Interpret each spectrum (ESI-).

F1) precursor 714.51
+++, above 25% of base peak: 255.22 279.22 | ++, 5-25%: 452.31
A weak lead: PE 34:2, C39H74NO8P, [M-H]-.

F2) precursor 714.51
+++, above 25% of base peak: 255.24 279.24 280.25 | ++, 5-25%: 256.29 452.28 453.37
Composition C39H73NO8P-; not identified further.

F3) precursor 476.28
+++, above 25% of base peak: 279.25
A weak lead: LPE 18:2, C23H44NO7P, [M-H]-. A better scan would help confirm this.

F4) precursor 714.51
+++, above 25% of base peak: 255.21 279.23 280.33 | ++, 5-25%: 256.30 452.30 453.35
C39H73NO8P-; most likely C39H74NO8P as [M-H]-. No structure assigned. Likely class: Glycerophospholipids. A better scan would help confirm this.

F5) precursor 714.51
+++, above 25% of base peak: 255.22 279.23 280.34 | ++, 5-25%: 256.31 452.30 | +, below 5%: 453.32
Tentative composition C39H73NO8P-.

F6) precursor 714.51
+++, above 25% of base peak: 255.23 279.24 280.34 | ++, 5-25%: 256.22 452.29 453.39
A weak lead: PE 34:2, C39H74NO8P, [M-H]-.

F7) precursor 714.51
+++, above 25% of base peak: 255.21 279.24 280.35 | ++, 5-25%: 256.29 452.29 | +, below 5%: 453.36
Composition C39H73NO8P-; not identified further. A better scan would help confirm this.

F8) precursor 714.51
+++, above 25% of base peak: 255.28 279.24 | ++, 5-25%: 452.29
Likely the lipid PE 34:2 (C39H74NO8P, [M-H]-).

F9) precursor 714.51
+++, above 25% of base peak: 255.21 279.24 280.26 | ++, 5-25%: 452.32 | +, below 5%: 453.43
Composition C39H73NO8P-; not identified further. A better scan would help confirm this.

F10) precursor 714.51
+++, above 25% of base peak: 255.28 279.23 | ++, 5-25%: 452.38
Tentative composition C39H73NO8P-.

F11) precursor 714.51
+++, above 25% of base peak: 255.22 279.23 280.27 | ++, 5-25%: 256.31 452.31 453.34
A weak lead: PE 34:2, C39H74NO8P, [M-H]-. A better scan would help confirm this.

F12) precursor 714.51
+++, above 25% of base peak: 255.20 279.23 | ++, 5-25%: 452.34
Likely the lipid PE 34:2 (C39H74NO8P, [M-H]-).

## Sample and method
Instrument: LTQ-FT
